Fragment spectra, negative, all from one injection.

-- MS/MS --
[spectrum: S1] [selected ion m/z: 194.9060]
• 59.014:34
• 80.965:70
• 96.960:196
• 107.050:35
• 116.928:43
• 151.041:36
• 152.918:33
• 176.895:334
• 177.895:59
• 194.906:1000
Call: Reads as inorganic or metal-containing ion. Confidence 0.80. Eluted at 0.2 min. Energy setting: 30.

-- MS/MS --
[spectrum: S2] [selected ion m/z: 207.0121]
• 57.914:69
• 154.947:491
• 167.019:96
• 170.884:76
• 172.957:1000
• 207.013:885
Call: Ion formula probably C10H7O3S-. A better scan would help confirm this. Much of the strong signal is not assigned to this ion. Eluted at 0.2 min. Energy setting: 30.

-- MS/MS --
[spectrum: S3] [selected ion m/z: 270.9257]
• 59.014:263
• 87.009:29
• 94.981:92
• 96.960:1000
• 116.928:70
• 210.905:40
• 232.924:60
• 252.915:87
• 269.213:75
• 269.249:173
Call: Reads as inorganic or metal-containing ion. Confidence 0.80. The spectrum may be mixed. Eluted at 0.2 min. Energy setting: 30.

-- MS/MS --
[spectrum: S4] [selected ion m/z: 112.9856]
• 68.996:1000 CF3- (CO2 lost)
• 69.035:18
• 69.999:13
• 85.030:10
• 95.952:53
• 110.976:28
• 111.020:22
• 112.986:55 C2F3O2- precursor
Call: [M-H]- of C2HF3O2; best candidate, uncertain: Trifluoroacetic acid, O=C(O)C(F)(F)F. Class: Carboxylic acids and derivatives. Confidence 0.69. Eluted at 0.2 min. Energy setting: 30.
Candidates for C2HF3O2 [M-H]-, with the chance of each: 0.69 Trifluoroacetic acid, O=C(O)C(F)(F)F; 0.31 not listed

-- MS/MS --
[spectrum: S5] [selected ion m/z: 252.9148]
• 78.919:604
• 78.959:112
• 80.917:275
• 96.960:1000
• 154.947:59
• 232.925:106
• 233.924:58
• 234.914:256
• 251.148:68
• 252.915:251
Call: Reads as inorganic or metal-containing ion. Confidence 0.80. The spectrum may be mixed. Eluted at 0.2 min. Energy setting: 30.

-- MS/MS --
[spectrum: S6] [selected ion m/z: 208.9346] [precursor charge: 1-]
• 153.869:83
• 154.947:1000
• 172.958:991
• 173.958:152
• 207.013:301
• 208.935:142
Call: Reads as inorganic or metal-containing ion. Confidence 0.80. Eluted at 0.2 min. Energy setting: 30.

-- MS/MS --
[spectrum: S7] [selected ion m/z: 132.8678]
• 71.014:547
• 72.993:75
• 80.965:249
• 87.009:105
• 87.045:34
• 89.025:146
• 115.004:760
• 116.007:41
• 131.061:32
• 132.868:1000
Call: Not annotated. The spectrum may be mixed. Eluted at 0.2 min. Energy setting: 30.

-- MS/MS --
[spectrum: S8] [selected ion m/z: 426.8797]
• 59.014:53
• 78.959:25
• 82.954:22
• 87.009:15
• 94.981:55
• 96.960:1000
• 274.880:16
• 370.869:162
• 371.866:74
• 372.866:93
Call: Reads as inorganic or metal-containing ion. Confidence 0.80. Eluted at 0.2 min. Energy setting: 30.

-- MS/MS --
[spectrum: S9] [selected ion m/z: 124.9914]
• 79.957:24
• 96.960:1000 HO4S- hydrogen sulfate
• 98.956:11
• 124.991:636 C2H5O4S- precursor
Call: Likely Ethyl sulfate, CCOS(=O)(=O)O (C2H6O4S, [M-H]-). Class: Organic sulfuric acids and derivatives. Confidence 0.86. Eluted at 0.2 min. Energy setting: 30.
Candidates for C2H6O4S [M-H]-, with the chance of each: 0.86 Ethyl sulfate, CCOS(=O)(=O)O; 0.14 not listed

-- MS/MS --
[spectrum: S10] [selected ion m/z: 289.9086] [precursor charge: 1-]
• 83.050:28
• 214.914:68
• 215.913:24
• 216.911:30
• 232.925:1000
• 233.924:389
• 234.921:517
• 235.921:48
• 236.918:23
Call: Reads as inorganic or metal-containing ion. Confidence 0.80. Eluted at 0.3 min. Energy setting: 30.

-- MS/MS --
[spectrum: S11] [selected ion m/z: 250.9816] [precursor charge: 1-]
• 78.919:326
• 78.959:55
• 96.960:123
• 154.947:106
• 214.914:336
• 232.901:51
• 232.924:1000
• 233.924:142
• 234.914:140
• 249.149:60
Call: Reads as inorganic or metal-containing ion. Confidence 0.80. Eluted at 0.3 min. Energy setting: 30.

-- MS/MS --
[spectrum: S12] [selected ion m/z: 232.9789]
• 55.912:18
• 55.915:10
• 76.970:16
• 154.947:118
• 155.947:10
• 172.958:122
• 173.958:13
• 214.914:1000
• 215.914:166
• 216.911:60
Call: Reads as inorganic or metal-containing ion. Confidence 0.80. The spectrum may be mixed. Eluted at 0.3 min. Energy setting: 30.

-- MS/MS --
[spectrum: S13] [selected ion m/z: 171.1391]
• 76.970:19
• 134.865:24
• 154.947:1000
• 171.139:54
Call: Ion C10H19O2-, likely [M-H]- of C10H20O2; structure open. Much of the strong signal is not assigned to this ion. Eluted at 0.3 min. Energy setting: 30.

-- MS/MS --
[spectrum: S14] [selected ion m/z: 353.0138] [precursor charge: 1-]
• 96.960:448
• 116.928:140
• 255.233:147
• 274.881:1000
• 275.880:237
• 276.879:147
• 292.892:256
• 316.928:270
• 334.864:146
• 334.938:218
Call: Reads as inorganic or metal-containing ion. Confidence 0.80. Eluted at 0.3 min. Energy setting: 30.

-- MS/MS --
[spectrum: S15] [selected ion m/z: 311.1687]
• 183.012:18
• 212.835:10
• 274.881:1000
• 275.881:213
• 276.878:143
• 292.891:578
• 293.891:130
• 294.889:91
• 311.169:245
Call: Ion C17H27O3S-, likely [M-H]- of C17H28O3S; structure open. Much of the strong signal is not assigned to this ion. The spectrum may be mixed. Eluted at 0.3 min. Energy setting: 30.

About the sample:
Source: Homo sapiens
MS platform: Thermo Q Exactive Orbitrap
Clinical group: healthy control
Treatment: ayahuasca
Material: blood serum
Run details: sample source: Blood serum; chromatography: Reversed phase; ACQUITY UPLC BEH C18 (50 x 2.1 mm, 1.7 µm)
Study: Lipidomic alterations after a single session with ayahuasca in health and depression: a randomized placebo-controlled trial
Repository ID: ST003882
